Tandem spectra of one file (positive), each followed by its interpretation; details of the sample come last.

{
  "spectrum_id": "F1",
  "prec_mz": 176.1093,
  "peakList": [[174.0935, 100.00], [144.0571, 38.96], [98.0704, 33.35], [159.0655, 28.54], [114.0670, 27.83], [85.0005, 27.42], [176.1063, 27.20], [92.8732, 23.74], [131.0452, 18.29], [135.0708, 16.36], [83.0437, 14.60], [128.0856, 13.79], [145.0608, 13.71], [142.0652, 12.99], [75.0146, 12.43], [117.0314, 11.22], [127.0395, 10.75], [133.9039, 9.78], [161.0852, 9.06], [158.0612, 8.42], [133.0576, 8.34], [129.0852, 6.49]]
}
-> No confident formula. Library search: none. It comes off at 0.3 min.

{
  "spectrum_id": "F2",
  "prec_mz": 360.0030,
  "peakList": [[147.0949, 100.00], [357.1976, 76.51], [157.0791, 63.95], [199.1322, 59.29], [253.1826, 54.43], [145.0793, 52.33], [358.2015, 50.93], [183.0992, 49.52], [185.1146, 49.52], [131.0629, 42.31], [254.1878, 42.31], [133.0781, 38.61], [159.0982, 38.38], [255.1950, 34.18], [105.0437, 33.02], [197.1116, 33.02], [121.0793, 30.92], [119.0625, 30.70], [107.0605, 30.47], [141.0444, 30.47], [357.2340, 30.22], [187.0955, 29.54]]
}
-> Small ions: 141.0444 C9H5N2+, 107.0605 C6H7N2+. No confident formula. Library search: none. It comes off at 1.1 min.

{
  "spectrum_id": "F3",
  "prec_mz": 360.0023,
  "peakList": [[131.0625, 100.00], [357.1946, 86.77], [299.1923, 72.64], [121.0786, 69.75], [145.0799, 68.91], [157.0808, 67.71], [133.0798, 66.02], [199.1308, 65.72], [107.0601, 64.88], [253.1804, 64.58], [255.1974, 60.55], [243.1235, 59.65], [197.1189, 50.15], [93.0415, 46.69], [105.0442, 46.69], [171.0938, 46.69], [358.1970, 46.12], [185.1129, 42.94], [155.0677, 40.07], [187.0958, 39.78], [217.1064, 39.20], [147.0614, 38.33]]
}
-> Small ions: 107.0601 C6H7N2+, 105.0442 C6H5N2+. No confident formula. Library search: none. It comes off at 1.7 min.

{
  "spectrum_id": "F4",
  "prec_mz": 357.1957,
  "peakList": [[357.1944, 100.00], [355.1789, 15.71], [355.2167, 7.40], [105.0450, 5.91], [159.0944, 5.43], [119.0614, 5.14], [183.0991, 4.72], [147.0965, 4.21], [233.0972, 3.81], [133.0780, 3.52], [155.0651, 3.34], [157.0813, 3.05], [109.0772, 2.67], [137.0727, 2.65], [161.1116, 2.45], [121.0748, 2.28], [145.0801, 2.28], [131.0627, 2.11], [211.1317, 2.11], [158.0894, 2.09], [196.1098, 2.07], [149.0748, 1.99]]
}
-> Small ions: 105.0450 C6H5N2+. No confident formula. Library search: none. It comes off at 2.8 min.

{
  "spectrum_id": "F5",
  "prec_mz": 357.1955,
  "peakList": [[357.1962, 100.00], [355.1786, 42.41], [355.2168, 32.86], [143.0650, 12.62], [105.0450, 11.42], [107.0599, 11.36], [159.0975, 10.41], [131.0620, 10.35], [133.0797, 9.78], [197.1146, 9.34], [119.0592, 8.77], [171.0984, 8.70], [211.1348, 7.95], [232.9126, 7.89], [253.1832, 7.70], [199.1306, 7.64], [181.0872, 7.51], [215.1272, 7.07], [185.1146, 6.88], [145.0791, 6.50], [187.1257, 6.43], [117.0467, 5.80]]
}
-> Small ions: 107.0599 C6H7N2+, 105.0450 C6H5N2+. No confident formula. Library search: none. It comes off at 2.8 min.

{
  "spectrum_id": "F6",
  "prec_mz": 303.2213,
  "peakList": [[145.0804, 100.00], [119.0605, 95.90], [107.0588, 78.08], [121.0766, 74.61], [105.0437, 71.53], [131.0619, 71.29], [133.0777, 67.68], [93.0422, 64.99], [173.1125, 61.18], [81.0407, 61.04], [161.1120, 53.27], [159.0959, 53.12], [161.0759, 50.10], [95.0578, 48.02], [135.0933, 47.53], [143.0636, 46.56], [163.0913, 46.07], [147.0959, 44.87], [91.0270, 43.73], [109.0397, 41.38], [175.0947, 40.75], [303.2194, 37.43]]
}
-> No confident formula. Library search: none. It comes off at 2.9 min.

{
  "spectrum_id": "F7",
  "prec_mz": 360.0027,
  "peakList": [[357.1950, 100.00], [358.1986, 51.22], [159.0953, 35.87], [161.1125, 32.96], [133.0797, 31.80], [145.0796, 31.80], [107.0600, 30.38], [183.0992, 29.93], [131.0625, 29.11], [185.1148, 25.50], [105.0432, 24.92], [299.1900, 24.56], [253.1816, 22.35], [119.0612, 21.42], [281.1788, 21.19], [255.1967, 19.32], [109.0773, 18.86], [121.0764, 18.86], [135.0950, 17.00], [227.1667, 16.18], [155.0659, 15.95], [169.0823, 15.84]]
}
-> Small ions: 121.0764 C7H9N2+, 107.0600 C6H7N2+. No confident formula. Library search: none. It comes off at 2.9 min.

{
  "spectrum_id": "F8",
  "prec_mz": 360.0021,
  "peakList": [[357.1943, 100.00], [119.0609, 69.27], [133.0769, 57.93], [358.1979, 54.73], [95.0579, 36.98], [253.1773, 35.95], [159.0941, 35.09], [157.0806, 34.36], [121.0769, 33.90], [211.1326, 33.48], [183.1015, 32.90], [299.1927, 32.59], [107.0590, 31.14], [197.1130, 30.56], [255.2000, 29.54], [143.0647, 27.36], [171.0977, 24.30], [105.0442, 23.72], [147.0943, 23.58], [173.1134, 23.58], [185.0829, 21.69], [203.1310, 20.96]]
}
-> Small ions: 119.0609 C7H7N2+, 105.0442 C6H5N2+. No confident formula. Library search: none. It comes off at 3.0 min.

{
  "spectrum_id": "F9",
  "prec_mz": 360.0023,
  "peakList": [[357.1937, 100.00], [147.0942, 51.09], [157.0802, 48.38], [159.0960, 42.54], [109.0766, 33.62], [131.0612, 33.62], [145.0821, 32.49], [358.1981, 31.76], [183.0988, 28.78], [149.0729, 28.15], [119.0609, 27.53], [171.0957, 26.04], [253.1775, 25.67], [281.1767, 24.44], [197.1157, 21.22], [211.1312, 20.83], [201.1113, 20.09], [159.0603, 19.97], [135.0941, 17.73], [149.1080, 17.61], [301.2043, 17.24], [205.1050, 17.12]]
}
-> Small ions: 119.0609 C7H7N2+. No confident formula. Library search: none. It comes off at 3.0 min.

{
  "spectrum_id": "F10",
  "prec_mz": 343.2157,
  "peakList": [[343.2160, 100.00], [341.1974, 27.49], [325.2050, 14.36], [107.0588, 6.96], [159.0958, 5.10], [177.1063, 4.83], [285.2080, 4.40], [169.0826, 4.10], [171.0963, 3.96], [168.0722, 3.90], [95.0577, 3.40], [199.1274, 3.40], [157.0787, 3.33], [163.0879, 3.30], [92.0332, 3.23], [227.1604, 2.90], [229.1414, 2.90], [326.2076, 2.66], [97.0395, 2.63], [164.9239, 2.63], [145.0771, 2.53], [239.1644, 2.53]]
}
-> Mass differences fit H2O to 325.2050. Small ions: 97.0395 C4H5N2O+. No confident formula. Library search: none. It comes off at 3.1 min.

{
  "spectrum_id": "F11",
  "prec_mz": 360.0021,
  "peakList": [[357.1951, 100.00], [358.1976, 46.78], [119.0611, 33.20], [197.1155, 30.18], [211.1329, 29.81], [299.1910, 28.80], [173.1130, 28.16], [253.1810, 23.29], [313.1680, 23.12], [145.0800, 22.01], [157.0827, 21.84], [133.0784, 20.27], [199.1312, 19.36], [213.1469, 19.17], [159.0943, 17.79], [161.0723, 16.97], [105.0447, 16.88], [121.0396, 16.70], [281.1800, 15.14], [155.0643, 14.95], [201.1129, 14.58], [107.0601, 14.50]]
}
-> Small ions: 107.0601 C6H7N2+, 105.0447 C6H5N2+. No confident formula. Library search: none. It comes off at 3.1 min.

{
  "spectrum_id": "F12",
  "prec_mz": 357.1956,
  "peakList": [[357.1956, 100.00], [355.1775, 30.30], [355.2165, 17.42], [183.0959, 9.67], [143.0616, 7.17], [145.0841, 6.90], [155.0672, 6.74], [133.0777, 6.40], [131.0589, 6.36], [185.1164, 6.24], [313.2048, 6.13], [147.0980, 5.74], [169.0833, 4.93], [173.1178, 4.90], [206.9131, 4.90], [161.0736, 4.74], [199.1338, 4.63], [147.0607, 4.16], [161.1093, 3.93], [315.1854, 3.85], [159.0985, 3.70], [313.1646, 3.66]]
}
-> Mass differences fit C2H2O to 315.1854, CO2 to 313.2048. Small ions: 173.1178 C9H17O3+. No confident formula. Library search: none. It comes off at 3.2 min.

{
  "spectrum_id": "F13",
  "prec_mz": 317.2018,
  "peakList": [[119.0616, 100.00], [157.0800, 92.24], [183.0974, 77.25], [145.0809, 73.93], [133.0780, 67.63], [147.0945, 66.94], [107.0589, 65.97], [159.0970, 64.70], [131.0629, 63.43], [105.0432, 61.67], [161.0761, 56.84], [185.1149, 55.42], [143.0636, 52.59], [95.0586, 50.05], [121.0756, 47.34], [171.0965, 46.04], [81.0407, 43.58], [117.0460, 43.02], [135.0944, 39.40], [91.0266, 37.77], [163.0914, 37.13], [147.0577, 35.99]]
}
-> Small ions: 121.0756 C7H9N2+. No confident formula. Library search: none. It comes off at 3.2 min.

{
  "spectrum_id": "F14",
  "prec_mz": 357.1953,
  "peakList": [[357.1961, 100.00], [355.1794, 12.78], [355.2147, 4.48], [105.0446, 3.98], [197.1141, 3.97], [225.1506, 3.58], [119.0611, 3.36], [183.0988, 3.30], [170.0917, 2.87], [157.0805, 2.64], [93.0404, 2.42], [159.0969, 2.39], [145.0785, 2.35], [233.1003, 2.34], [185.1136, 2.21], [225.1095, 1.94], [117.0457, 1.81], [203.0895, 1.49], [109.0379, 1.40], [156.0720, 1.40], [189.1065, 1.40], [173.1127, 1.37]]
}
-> Small ions: 105.0446 C6H5N2+. No confident formula. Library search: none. It comes off at 3.2 min.

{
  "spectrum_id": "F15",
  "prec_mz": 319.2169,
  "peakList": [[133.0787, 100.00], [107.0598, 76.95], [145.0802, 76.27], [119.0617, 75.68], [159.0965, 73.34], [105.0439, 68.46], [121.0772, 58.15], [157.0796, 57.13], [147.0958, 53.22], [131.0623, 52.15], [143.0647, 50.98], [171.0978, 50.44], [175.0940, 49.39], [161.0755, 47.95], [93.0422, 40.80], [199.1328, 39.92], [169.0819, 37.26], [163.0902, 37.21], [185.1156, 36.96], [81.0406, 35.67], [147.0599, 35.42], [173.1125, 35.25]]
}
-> Small ions: 107.0598 C6H7N2+. No confident formula. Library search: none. It comes off at 3.2 min.

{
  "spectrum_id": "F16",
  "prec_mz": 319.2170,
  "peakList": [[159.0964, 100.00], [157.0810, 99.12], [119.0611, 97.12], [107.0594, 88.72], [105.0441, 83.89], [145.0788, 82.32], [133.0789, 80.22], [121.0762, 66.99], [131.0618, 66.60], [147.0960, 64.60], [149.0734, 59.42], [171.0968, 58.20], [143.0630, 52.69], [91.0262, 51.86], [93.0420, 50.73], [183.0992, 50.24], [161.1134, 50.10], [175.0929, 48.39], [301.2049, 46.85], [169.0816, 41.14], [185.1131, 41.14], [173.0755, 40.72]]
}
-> Mass differences fit H2O to 301.2049. Small ions: 121.0762 C7H9N2+, 105.0441 C6H5N2+. No confident formula. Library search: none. It comes off at 3.2 min.

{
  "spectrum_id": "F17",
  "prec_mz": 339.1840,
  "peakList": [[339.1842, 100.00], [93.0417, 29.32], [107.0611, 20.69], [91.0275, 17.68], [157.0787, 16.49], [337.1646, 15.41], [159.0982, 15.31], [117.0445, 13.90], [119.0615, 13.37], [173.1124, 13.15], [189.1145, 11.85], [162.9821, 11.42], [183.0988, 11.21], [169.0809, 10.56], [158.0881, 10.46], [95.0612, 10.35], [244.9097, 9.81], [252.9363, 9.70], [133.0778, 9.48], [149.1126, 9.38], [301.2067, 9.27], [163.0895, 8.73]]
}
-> Small ions: 117.0445 C7H5N2+. No confident formula. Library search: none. It comes off at 3.2 min.

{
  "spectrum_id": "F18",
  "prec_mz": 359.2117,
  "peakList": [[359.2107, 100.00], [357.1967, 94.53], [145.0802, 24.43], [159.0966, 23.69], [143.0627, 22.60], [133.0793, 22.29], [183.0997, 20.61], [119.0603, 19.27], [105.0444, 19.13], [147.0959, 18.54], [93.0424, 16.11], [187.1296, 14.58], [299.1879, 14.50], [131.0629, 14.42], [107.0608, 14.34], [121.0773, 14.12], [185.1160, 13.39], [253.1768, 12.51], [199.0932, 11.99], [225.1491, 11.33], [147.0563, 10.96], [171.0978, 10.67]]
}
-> Small ions: 119.0603 C7H7N2+, 107.0608 C6H7N2+, 105.0444 C6H5N2+. No confident formula. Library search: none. It comes off at 3.2 min.

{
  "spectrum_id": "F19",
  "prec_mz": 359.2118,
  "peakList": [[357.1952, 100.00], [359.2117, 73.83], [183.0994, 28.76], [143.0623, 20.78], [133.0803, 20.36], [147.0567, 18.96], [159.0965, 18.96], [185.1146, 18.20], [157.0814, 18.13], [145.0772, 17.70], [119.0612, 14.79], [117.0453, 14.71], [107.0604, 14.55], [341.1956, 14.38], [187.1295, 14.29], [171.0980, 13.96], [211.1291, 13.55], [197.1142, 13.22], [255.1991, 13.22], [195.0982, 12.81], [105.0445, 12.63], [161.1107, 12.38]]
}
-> Small ions: 107.0604 C6H7N2+, 105.0445 C6H5N2+. No confident formula. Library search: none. It comes off at 3.3 min.

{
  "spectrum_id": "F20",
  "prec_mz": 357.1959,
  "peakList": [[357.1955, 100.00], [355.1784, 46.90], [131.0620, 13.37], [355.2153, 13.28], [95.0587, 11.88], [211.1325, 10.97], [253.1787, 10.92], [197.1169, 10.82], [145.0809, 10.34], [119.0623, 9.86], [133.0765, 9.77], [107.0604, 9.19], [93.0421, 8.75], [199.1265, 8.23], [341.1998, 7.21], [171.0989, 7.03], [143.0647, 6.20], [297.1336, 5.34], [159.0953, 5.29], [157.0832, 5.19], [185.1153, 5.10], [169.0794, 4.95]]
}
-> Small ions: 133.0765 C8H9N2+, 107.0604 C6H7N2+. No confident formula. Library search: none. It comes off at 3.3 min.

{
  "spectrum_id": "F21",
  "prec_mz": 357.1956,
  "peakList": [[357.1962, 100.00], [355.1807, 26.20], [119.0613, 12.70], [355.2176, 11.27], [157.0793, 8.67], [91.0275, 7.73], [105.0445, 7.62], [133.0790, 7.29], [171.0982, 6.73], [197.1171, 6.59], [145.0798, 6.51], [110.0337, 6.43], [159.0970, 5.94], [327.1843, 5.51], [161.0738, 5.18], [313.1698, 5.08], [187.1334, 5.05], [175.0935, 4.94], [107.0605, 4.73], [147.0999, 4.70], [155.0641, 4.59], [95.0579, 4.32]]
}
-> Mass differences fit CH2O to 327.1843. Small ions: 107.0605 C6H7N2+, 105.0445 C6H5N2+. No confident formula. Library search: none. It comes off at 3.3 min.

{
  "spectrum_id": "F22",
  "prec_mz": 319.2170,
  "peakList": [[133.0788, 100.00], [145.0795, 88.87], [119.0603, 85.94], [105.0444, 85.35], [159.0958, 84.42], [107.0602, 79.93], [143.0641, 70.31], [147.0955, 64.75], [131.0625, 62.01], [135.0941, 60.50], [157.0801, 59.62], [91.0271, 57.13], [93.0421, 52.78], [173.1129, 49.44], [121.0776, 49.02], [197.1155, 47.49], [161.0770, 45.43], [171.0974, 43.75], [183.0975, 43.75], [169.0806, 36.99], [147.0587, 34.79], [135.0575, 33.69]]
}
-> Small ions: 119.0603 C7H7N2+, 107.0602 C6H7N2+, 105.0444 C6H5N2+. No confident formula. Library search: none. It comes off at 3.4 min.

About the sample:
Sample origin: Sarcophyton glaucum
Mass spectrometer: maXis
Preparation in this study: Dried coral extracted with dichloromethane-methanol (1:1); reverse-phase C18 LC, ESI positive mode on a Bruker maXis QTOF.
Study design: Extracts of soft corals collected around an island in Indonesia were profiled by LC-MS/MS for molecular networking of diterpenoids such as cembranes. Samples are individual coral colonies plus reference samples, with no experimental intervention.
Extract: dichloromethane-methanol (1:1)
Setting: marine, 5-30 m depth
Method: C18 reverse phase, ESI positive, maXis
Material: soft coral, dried
Study: Indonesian Marine Soft Coral in Sabang Island 2020
